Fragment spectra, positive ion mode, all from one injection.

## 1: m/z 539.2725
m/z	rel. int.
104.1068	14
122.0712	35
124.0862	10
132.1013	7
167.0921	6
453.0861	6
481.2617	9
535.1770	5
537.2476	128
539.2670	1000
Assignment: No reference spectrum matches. No formula scored well. Small ions: 124.0862 C6H10N3+, 104.1068 C5H14NO+. RT 190 s.

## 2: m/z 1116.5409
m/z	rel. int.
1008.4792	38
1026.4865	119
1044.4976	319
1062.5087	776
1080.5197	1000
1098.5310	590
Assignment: Best ion formula, uncertain: C47H78N11O20+. This ion alone may not settle the call. RT 183 s.
Peaks: 1098.5310: C47H76N11O19+ loss of H2O; 1080.5197: C47H74N11O18+ loss of 2 H2O; 1062.5087: C47H72N11O17+ loss of 3 H2O

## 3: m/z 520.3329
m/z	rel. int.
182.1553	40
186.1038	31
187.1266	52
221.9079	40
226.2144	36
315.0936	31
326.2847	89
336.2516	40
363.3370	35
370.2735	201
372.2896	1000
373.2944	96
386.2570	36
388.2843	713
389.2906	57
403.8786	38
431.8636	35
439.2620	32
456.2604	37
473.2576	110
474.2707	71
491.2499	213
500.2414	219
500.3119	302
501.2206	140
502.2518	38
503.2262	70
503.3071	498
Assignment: Ion formula C22H50NO12+; adduct and structure open. A better scan would help confirm this. RT 198 s.

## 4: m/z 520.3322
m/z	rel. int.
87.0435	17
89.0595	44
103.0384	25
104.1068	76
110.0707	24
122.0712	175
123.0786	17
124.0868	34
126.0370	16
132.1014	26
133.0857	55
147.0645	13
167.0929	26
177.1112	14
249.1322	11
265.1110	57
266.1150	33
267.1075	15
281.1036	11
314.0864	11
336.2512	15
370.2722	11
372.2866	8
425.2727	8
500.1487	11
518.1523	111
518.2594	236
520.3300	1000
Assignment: Ion formula C22H50NO12+; adduct and structure open. A better scan would help confirm this. RT 205 s.

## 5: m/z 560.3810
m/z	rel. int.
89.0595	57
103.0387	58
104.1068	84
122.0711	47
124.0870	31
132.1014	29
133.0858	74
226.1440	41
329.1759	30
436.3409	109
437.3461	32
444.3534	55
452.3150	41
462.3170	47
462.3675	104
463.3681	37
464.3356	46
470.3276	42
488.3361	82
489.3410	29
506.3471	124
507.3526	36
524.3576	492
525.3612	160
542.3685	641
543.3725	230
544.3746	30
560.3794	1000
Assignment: C29H54NO9+; most likely C29H53NO9 as [M+H]+. No structure assigned. RT 186 s.
Peaks: 560.3794: C29H54NO9+ (precursor); 542.3685: C29H52NO8+ loss of H2O; 524.3576: C29H50NO7+ loss of 2 H2O; 506.3471: C29H48NO6+ loss of 3 H2O; 488.3361: C29H46NO5+ loss of H8O4; 470.3276: C29H44NO4+ loss of H10O5; 464.3356: C27H46NO5+ loss of C2H8O4; 436.3409: C26H46NO4+; 226.1440: C12H20NO3+; 132.1014: C6H14NO2+; 104.1068: C5H14NO+; 103.0387: C4H7O3+; 89.0595: C4H9O2+

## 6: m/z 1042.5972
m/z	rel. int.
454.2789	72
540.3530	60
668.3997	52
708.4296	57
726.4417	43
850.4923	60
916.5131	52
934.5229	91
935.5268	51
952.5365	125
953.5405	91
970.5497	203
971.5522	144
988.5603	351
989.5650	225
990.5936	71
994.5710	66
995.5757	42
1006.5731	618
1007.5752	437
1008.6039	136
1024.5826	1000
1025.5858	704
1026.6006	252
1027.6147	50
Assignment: Best ion formula, uncertain: C53H88NO19+. A better scan would help confirm this. RT 200 s.
Peaks: 1025.5858: C53H87NO18+•; 1024.5826: C53H86NO18+ loss of H2O; 1007.5752: C53H85NO17+•; 1006.5731: C53H84NO17+ loss of 2 H2O; 994.5710: C52H84NO17+ loss of CH4O2; 989.5650: C50H85O19+ loss of C3H3N; 988.5603: C53H82NO16+ loss of 3 H2O; 971.5522: C50H83O18+ loss of C3H5NO; 970.5497: C53H80NO15+ loss of H8O4; 953.5405: C50H81O17+ loss of C3H7NO2; 850.4923: C45H72NO14+; 726.4417: C38H64NO12+; 708.4296: C38H62NO11+; 668.3997: C35H58NO11+; 454.2789: C24H40NO7+

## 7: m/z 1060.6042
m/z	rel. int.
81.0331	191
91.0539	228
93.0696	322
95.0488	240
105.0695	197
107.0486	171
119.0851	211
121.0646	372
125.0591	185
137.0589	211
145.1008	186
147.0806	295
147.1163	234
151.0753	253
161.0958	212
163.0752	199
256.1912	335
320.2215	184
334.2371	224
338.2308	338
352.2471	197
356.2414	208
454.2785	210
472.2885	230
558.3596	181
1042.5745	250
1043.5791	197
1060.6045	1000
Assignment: Best ion formula, uncertain: C53H90NO20+. This ion alone may not settle the call. RT 188 s.
Peaks: 1060.6045: C53H90NO20+ (precursor); 1043.5791: C53H87O20+ loss of NH3; 472.2885: C24H42NO8+; 454.2785: C24H40NO7+; 356.2414: C19H34NO5+; 352.2471: C20H34NO4+; 338.2308: C19H32NO4+; 334.2371: C20H32NO3+; 320.2215: C19H30NO3+; 256.1912: C14H26NO3+; 163.0752: C10H11O2+; 161.0958: C11H13O+; 151.0753: C9H11O2+; 147.1163: C11H15+; 147.0806: C10H11O+; 145.1008: C11H13+; 137.0589: C8H9O2+; 125.0591: C7H9O2+; 121.0646: C8H9O+; 119.0851: C9H11+; 107.0486: C7H7O+; 105.0695: C8H9+; 95.0488: C6H7O+; 93.0696: C7H9+; 91.0539: C7H7+; 81.0331: C5H5O+

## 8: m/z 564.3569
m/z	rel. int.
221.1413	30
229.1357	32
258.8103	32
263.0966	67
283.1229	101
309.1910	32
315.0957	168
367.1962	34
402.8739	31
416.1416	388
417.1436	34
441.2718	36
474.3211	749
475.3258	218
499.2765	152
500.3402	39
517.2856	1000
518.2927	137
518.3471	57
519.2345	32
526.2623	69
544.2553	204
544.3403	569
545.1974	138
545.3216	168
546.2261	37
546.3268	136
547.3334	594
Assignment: Best ion formula, uncertain: C24H54NO13+. A better scan would help confirm this. Some main peaks are unassigned, so the spectrum may be mixed. RT 208 s.

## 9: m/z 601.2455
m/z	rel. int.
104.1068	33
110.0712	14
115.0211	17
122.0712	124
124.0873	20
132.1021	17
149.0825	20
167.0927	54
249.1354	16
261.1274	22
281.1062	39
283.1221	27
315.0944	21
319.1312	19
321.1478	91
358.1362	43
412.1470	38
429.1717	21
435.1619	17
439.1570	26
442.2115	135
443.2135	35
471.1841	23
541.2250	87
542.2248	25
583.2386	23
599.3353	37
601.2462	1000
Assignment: Best ion formula, uncertain: C25H41N6O7S2+. RT 191 s.
Peaks: 601.2462: C25H41N6O7S2+ (precursor); 583.2386: C25H39N6O6S2+ loss of H2O; 541.2250: C23H37N6O5S2+ loss of C2H4O2; 442.2115: C19H32N5O5S+; 167.0927: C7H11N4O+; 149.0825: C7H9N4+; 132.1021: C6H14NO2+; 124.0873: C6H10N3+; 122.0712: C6H8N3+; 115.0211: C5H7OS+; 110.0712: C5H8N3+; 104.1068: C5H14NO+

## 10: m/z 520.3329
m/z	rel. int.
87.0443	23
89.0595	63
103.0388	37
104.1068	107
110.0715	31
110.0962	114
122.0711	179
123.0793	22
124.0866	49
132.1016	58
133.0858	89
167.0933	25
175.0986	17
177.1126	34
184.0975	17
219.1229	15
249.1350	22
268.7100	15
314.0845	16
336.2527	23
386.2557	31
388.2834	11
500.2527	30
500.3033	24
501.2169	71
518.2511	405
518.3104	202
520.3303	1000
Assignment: Best ion formula, uncertain: C22H50NO12+. RT 197 s.

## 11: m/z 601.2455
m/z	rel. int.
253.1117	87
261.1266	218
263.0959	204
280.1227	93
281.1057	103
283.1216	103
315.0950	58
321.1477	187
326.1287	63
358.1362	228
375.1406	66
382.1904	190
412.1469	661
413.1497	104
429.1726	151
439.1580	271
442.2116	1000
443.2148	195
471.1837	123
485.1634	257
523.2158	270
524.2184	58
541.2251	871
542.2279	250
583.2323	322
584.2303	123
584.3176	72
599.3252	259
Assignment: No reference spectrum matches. No formula scored well. Precursor loses H2O to 583.2323, C2H4O2 to 541.2251. RT 192 s.

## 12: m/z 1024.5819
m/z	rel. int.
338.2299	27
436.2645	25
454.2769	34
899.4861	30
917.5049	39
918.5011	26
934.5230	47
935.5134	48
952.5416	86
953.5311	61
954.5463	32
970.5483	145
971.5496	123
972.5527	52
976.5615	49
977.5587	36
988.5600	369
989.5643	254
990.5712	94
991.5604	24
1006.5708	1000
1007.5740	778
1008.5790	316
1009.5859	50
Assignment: Best ion formula, uncertain: C53H86NO18+. RT 216 s.
Peaks: 1006.5708: C53H84NO17+ loss of H2O; 989.5643: C53H83NO16+•; 988.5600: C53H82NO16+ loss of 2 H2O; 976.5615: C52H82NO16+ loss of CH4O2; 970.5483: C53H80NO15+ loss of 3 H2O; 952.5416: C53H78NO14+ loss of H8O4; 935.5134: C53H75O14+ loss of H11NO4

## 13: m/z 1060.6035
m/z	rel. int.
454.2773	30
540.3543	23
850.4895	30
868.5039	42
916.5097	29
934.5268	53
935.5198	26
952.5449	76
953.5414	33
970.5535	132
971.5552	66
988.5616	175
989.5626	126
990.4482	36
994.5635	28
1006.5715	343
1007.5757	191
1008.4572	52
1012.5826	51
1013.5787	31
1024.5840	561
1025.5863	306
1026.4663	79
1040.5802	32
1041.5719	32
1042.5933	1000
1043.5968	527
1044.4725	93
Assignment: Best ion formula, uncertain: C53H90NO20+. This ion alone may not settle the call. RT 197 s.
Peaks: 1043.5968: C53H89NO19+•; 1042.5933: C53H88NO19+ loss of H2O; 1025.5863: C53H87NO18+•; 1024.5840: C53H86NO18+ loss of 2 H2O; 1012.5826: C52H86NO18+ loss of CH4O2; 1007.5757: C50H87O20+ loss of C3H3N; 1006.5715: C53H84NO17+ loss of 3 H2O; 989.5626: C50H85O19+ loss of C3H5NO; 988.5616: C53H82NO16+ loss of H8O4; 952.5449: C46H82NO19+; 868.5039: C45H74NO15+

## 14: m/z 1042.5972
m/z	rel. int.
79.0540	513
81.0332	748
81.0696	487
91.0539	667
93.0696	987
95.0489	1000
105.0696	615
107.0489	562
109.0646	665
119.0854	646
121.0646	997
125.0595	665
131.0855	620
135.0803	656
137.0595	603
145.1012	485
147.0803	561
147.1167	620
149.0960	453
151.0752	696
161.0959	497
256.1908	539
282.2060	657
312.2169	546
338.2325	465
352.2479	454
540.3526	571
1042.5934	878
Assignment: Best ion formula, uncertain: C53H88NO19+. RT 199 s.
Peaks: 1042.5934: C53H88NO19+ (precursor); 352.2479: C20H34NO4+; 338.2325: C19H32NO4+; 312.2169: C17H30NO4+; 282.2060: C16H28NO3+; 256.1908: C14H26NO3+; 161.0959: C11H13O+; 151.0752: C9H11O2+; 149.0960: C10H13O+; 147.1167: C11H15+; 147.0803: C10H11O+; 145.1012: C11H13+; 137.0595: C8H9O2+; 135.0803: C9H11O+; 131.0855: C10H11+; 125.0595: C7H9O2+; 121.0646: C8H9O+; 119.0854: C9H11+; 109.0646: C7H9O+; 107.0489: C7H7O+; 105.0696: C8H9+; 95.0489: C6H7O+; 93.0696: C7H9+; 91.0539: C7H7+; 81.0696: C6H9+; 81.0332: C5H5O+; 79.0540: C6H7+

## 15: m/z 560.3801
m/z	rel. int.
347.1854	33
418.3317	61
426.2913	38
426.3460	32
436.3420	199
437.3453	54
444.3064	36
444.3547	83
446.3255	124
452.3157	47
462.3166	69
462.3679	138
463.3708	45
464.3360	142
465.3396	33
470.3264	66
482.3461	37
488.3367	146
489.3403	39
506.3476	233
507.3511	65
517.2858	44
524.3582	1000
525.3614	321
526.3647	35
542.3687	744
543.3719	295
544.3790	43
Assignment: C29H54NO9+; most likely C29H53NO9 as [M+H]+. No structure assigned. RT 194 s.
Peaks: 542.3687: C29H52NO8+ loss of H2O; 524.3582: C29H50NO7+ loss of 2 H2O; 506.3476: C29H48NO6+ loss of 3 H2O; 488.3367: C29H46NO5+ loss of H8O4; 470.3264: C29H44NO4+ loss of H10O5; 464.3360: C27H46NO5+ loss of C2H8O4; 446.3255: C27H44NO4+; 436.3420: C26H46NO4+; 418.3317: C26H44NO3+

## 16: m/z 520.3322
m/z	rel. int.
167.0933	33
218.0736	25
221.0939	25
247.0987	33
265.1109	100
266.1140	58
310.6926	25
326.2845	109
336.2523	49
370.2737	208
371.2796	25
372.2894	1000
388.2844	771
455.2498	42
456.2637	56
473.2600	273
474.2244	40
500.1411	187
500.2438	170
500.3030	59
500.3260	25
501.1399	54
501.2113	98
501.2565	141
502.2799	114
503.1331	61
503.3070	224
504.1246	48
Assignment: Ion formula C22H50NO12+; adduct and structure open. A better scan would help confirm this. RT 206 s.

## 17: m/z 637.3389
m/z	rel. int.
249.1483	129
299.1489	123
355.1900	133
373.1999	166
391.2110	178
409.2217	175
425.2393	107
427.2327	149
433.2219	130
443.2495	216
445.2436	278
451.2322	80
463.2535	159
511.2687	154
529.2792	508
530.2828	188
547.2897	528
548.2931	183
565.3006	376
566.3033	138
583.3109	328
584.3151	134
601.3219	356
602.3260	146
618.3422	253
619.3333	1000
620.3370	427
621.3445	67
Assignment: Best ion formula, uncertain: C38H45N4O5+. RT 193 s.
Peaks: 547.2897: C31H39N4O5+ loss of C7H6; 529.2792: C31H37N4O4+; 511.2687: C31H35N4O3+; 451.2322: C25H31N4O4+; 445.2436: C23H33N4O5+; 443.2495: C32H31N2+; 433.2219: C25H29N4O3+; 427.2327: C23H31N4O4+; 409.2217: C23H29N4O3+; 391.2110: C23H27N4O2+; 299.1489: C16H19N4O2+; 249.1483: C15H21O3+

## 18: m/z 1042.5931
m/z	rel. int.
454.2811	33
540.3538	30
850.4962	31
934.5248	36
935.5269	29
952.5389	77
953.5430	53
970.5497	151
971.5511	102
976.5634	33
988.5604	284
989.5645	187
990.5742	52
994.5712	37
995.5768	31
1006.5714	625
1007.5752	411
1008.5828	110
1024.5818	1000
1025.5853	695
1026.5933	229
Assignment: Best ion formula, uncertain: C53H88NO19+. A better scan would help confirm this. RT 207 s.
Peaks: 1025.5853: C53H87NO18+•; 1024.5818: C53H86NO18+ loss of H2O; 1007.5752: C53H85NO17+•; 1006.5714: C53H84NO17+ loss of 2 H2O; 989.5645: C50H85O19+ loss of C3H3N; 988.5604: C53H82NO16+ loss of 3 H2O; 971.5511: C50H83O18+ loss of C3H5NO; 970.5497: C53H80NO15+ loss of H8O4; 953.5430: C50H81O17+ loss of C3H7NO2; 952.5389: C53H78NO14+ loss of H10O5

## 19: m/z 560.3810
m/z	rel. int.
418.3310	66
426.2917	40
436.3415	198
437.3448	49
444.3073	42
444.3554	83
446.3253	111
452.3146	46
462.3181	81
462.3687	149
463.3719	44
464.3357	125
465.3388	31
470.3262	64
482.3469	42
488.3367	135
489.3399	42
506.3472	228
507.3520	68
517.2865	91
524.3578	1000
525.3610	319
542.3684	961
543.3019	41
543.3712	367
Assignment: C29H54NO9+; most likely C29H53NO9 as [M+H]+. No structure assigned. RT 187 s.
Peaks: 542.3684: C29H52NO8+ loss of H2O; 524.3578: C29H50NO7+ loss of 2 H2O; 506.3472: C29H48NO6+ loss of 3 H2O; 488.3367: C29H46NO5+ loss of H8O4; 482.3469: C27H48NO6+ loss of C2H6O3; 470.3262: C29H44NO4+ loss of H10O5; 464.3357: C27H46NO5+ loss of C2H8O4; 446.3253: C27H44NO4+; 436.3415: C26H46NO4+; 418.3310: C26H44NO3+

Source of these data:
Species: Ostreopsis
Mass spectrometer: LTQ Orbitrap Elite
Study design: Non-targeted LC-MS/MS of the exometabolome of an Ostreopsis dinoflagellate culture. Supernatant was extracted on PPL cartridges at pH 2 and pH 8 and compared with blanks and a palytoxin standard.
Preparation in this study: Culture supernatant extracted by solid phase extraction on PPL at pH 2 or pH 8, eluted with methanol; LC-MS/MS on LTQ Orbitrap Elite, HCD 25 fragmentation in some runs.
Sample: method: HCD 25 fragmentation; extract: PPL solid phase extraction at pH 8; material: culture supernatant
Study: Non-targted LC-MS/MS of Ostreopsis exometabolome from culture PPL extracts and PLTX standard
